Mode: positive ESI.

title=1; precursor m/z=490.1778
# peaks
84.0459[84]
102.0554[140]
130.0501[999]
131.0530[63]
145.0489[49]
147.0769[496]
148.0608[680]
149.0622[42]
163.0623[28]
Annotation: Likely magnesium adduct ion: MgC17H30N4O11+. Estimated probability 0.56. RT = 21 s

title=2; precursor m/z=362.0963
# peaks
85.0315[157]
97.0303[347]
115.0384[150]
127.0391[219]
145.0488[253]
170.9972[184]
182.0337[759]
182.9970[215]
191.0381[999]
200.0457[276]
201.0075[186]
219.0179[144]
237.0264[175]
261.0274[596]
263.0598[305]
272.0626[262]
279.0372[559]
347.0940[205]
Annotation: Neutral losses: C6H12O6 to 182.0337. By mass alone: 127.0391 C6H7O3+, 115.0384 C5H7O3+. RT = 22 s

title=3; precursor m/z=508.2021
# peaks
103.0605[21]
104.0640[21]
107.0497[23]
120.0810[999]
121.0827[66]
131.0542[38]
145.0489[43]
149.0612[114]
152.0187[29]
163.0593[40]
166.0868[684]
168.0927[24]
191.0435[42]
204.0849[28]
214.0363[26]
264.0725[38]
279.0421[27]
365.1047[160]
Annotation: By mass alone: 166.0868 C9H12NO2+, 120.0810 C8H10N+. RT = 31 s

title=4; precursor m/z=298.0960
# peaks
97.0296[59]
105.9464[58]
121.1014[68]
136.0614[999] (C5H6N5+)
136.0872[102] (C7H10N3+)
137.0624[132]
149.0156[64]
182.0341[72]
191.0308[70]
218.8954[62]
228.9789[52]
262.9225[68]
273.0492[50]
280.9327[59]
287.9180[76]
Annotation: Tentatively 5'-methylthioadenosine, CSCC1OC(n2cnc3c(N)ncnc32)C(O)C1O or a related isomer (C11H15N5O3S, [M+H]+). Estimated probability 0.56. RT = 59 s.
Chance of each structure for C11H15N5O3S [M+H]+: 5'-methylthioadenosine, CSCC1OC(n2cnc3c(N)ncnc32)C(O)C1O, p=34%; something else, p=66%

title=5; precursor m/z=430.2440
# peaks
81.0702[34]
99.0431[43] (C5H7O2+)
115.0396[145] (C5H7O3+)
123.1182[160]
159.0652[285] (C7H11O4+)
163.8659[38]
184.8681[37]
204.9163[41]
216.1224[999] (C10H18NO4+)
217.1262[38]
225.0190[41]
258.9590[41]
294.9213[60]
298.2039[38]
305.0011[39]
355.7884[37]
369.0344[39]
430.2407[103] (C21H36NO8+ precursor)
Annotation: Ion formula probably C21H36NO8+. This scan alone may not settle the call. Estimated probability 0.69. RT = 205 s

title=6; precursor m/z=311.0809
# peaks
92.0504[91] (C6H6N+ from *c1ccc(N)cc1)
108.0455[427]
109.0477[38]
127.0513[39]
141.0541[64] (C7H9O3+)
154.0621[167] (C8H10O3+•)
155.0687[49]
156.0119[249] (C6H6NO2S+ from *S(=O)(=O)c1ccc(N)cc1)
156.0773[999] (C6H10N3O2+ from *Nc1cc(OC)nc(OC)n1)
157.0138[33]
157.0806[92]
173.0585[129] (C9H7N3O+•)
218.0227[97] (C6H8N3O4S+ from *S(=O)(=O)Nc1cc(OC)nc(OC)n1)
230.0794[51]
245.1034[161] (C12H13N4O2+ loss of H2O2S)
246.1046[27]
311.0802[159] (C12H15N4O4S+ precursor)
Annotation: [M+H]+ of C12H14N4O4S, probably Sulfadimethoxine, COc1cc(NS(=O)(=O)c2ccc(N)cc2)nc(OC)n1. Class: Benzene and substituted derivatives. Estimated probability 0.79. RT = 233 s.
Chance of each structure for C12H14N4O4S [M+H]+: Sulfadimethoxine, COc1cc(NS(=O)(=O)c2ccc(N)cc2)nc(OC)n1, p=79%; sulphamoprine, COc1cc(OC)nc(NS(=O)(=O)c2ccc(N)cc2)n1, p=9%; Sulfadoxine, COc1ncnc(NS(=O)(=O)c2ccc(N)cc2)c1OC, p=5%; something else, p=7%

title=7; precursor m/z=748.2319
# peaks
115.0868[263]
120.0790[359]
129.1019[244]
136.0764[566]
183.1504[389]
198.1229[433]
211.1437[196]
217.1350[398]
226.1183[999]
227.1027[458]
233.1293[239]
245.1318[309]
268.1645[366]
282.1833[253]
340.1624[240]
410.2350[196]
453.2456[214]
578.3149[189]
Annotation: By mass alone: 136.0764 C8H10NO+, 115.0868 C5H11N2O+. RT = 281 s

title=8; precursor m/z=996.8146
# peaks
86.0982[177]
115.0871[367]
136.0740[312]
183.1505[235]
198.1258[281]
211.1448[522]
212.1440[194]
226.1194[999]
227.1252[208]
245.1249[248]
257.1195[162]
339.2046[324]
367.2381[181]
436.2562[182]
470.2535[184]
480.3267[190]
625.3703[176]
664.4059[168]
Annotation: By mass alone: 115.0871 C5H11N2O+. RT = 301 s

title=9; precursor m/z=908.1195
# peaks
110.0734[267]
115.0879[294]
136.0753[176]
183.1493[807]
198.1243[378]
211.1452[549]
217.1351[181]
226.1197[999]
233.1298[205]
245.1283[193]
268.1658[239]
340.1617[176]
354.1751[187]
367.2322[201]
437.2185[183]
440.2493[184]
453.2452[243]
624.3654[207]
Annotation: No annotation. RT = 304 s

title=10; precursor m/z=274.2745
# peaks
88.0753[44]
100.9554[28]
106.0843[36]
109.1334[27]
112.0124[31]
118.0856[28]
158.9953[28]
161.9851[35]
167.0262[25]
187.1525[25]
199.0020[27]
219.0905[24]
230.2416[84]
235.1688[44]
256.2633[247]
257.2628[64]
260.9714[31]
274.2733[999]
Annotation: The ion is C16H36NO2+. RT = 320 s

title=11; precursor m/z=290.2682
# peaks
88.0760[76] (C4H10NO+)
115.9949[70]
127.0075[58]
144.0863[42]
146.0962[39]
150.9370[42]
161.0937[42]
164.9195[40]
181.9875[48]
184.9220[40]
206.0005[48]
221.1017[41]
235.0874[39]
242.2477[999] (C15H32NO+ loss of CH4O2)
243.2513[280]
269.1349[54]
272.2572[50] (C16H34NO2+ loss of H2O)
290.2680[116] (C16H36NO3+ precursor)
Annotation: Ion formula probably C16H36NO3+. This scan alone may not settle the call. Estimated probability 0.88. RT = 324 s

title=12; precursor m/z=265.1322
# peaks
82.9832[16]
132.9614[13]
133.0167[13]
145.0200[15]
146.9955[21]
161.0160[14]
169.0528[17]
198.1037[13]
204.9984[14]
211.0993[162] (C14H13NO+•)
215.0684[15]
229.1111[250]
230.1163[38]
231.1169[28]
247.1225[580] (C17H15N2+ loss of H2O)
248.1254[112]
249.1243[20]
265.1332[999] (C17H17N2O+ precursor)
Annotation: Ion formula probably C17H17N2O+. This scan alone may not settle the call. Estimated probability 0.74. RT = 367 s

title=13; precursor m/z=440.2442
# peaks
167.0361[104]
192.9299[90]
206.9428[90]
211.0954[106]
211.1235[165] (C14H15N2+)
222.0045[80]
224.9777[69]
247.1231[443] (C17H15N2+)
265.1337[999] (C17H17N2O+)
266.1326[75]
268.9950[88]
281.1064[201] (C20H13N2+)
283.1640[112]
289.1445[94] (C18H17N4+)
324.3208[69]
339.2182[88]
367.1857[70]
437.1998[80]
Annotation: Ion formula probably C27H30N5O+. Estimated probability 0.71. RT = 370 s

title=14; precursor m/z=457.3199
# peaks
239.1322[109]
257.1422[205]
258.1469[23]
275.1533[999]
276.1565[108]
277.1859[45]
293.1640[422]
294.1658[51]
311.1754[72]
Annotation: Tentative formulas, best first: C23H45N4O3S+, score 0.10. RT = 417 s

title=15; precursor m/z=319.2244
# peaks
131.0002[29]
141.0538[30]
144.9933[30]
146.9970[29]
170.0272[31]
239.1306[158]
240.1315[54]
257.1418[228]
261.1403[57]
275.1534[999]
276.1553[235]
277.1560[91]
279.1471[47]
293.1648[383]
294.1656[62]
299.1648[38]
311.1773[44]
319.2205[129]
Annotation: The ion is C18H32NaO3+. Another ion of the same compound would help confirm this. Some main peaks are unassigned, so the spectrum may be mixed. RT = 418 s

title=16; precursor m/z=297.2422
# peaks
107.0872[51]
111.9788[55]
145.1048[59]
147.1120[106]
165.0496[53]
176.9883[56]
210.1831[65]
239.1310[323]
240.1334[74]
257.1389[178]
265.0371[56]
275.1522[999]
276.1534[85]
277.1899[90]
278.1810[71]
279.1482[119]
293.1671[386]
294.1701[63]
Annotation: The ion is C18H33O3+. This scan alone may not settle the call. Some main peaks are unassigned, so the spectrum may be mixed. RT = 420 s

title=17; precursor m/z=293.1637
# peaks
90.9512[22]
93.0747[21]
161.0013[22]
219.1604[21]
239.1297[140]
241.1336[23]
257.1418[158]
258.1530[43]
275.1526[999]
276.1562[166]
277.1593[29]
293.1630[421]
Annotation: Neutral losses: H2O to 275.1526, 2 H2O to 257.1418. RT = 421 s

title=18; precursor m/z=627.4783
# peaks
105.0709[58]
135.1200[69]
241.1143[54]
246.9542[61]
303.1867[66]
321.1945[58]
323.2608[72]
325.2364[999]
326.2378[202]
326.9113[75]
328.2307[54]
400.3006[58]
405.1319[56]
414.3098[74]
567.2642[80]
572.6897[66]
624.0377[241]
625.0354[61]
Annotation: Ion formula probably C34H68NaO8+. This scan alone may not settle the call. Estimated probability 0.74. RT = 430 s

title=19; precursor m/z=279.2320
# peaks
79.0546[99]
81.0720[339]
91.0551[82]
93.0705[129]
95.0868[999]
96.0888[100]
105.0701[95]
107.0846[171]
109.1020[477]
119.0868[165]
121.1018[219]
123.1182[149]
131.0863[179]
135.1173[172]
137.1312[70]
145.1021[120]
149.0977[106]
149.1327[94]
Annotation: The ion is C18H31O2+. This scan alone may not settle the call. RT = 462 s

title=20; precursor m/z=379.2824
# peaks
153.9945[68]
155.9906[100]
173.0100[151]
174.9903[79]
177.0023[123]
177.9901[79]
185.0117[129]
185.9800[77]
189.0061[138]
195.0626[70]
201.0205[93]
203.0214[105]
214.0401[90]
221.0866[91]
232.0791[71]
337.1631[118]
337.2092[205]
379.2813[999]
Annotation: The ion is C21H40NaO4+. Another ion of the same compound would help confirm this. Some main peaks are unassigned, so the spectrum may be mixed. RT = 487 s

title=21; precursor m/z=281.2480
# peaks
81.0728[296]
91.0551[243] (C7H7+)
95.0862[671] (C7H11+)
105.0702[631] (C8H9+)
107.0870[585]
109.1029[811]
119.0863[655] (C9H11+)
121.1032[342]
123.1171[221] (C9H15+)
133.1018[999] (C10H13+)
135.1189[256]
137.0958[147] (C9H13O+)
147.1162[687] (C11H15+)
161.1312[260]
175.1476[233]
189.1667[159]
221.2232[144]
245.2265[274] (C18H29+ loss of 2 H2O)
Annotation: The ion is C18H33O2+. This scan alone may not settle the call. Estimated probability 0.97. RT = 487 s

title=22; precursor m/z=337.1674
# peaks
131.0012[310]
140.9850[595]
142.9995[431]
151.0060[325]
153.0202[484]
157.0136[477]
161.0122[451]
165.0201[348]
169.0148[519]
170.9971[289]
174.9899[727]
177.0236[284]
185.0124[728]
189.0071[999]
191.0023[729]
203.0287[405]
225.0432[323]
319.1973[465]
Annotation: Reads as metal adduct ion. This scan alone may not settle the call. Estimated probability 0.70. RT = 487 s

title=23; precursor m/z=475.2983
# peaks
145.0245[41]
147.1194[37]
193.9579[33]
197.9424[33]
245.0306[36]
251.0466[999] (C12H12O4P+)
252.0518[168]
307.1096[749] (C16H20O4P+)
308.1111[101]
309.1132[36]
319.1886[64]
337.2079[50]
363.1731[702] (C20H28O4P+)
364.1792[78]
365.1833[53]
381.1906[58]
429.1049[37]
472.3294[39]
Annotation: Likely formula C28H43O4P ([M+H]+, ion C28H44O4P+). Estimated probability 0.87. RT = 493 s.
Chance of each structure for C28H43O4P [M+H]+: bis(2,4-ditert-butylphenyl) hydrogen phosphate, CC(C)(C)c1ccc(OP(=O)(O)Oc2ccc(C(C)(C)C)cc2C(C)(C)C)c(C(C)(C)C)c1, p=30%; bis(2,6-ditert-butylphenyl) hydrogen phosphate, CC(C)(C)c1cccc(C(C)(C)C)c1OP(=O)(O)Oc1c(C(C)(C)C)cccc1C(C)(C)C, p=7%; CC(C)(C)CC(C)(C)c1ccc(OP(=O)(O)Oc2ccc(C(C)(C)CC(C)(C)C)cc2)cc1, p=4%; bis(3,5-ditert-butylphenyl) hydrogen phosphate, CC(C)(C)c1cc(OP(=O)(O)Oc2cc(C(C)(C)C)cc(C(C)(C)C)c2)cc(C(C)(C)C)c1, p=3%; something else, p=56%

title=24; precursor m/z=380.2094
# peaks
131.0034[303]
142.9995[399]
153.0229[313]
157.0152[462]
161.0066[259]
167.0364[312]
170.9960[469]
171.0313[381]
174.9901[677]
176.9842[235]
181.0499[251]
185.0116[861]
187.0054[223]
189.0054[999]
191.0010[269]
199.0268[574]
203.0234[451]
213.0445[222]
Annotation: Reads as metal adduct ion. Estimated probability 0.60. RT = 511 s

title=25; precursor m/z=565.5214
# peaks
107.0853[128] (C8H11+)
109.1019[190] (C8H13+)
135.1163[303] (C10H15+)
137.1325[113] (C10H17+)
139.1100[100]
151.1483[95] (C11H19+)
163.1532[164]
164.1528[120]
181.1612[95]
184.0741[117]
185.0753[105]
195.1783[102]
205.1940[131] (C15H25+)
209.1878[108]
247.2414[503] (C18H31+)
248.2522[132]
265.2523[999] (C18H33O+)
283.2618[115] (C18H35O2+)
Annotation: Ion formula probably C36H69O4+. Estimated probability 0.52. RT = 513 s

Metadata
Species: Homo sapiens
Instrument: maXis
Study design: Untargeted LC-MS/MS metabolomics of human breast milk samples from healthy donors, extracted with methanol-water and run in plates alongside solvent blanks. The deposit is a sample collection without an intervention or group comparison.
Material: breast milk
Extract: methanol-water (4:1)
Method: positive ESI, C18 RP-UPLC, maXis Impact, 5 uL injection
Clinical group: healthy
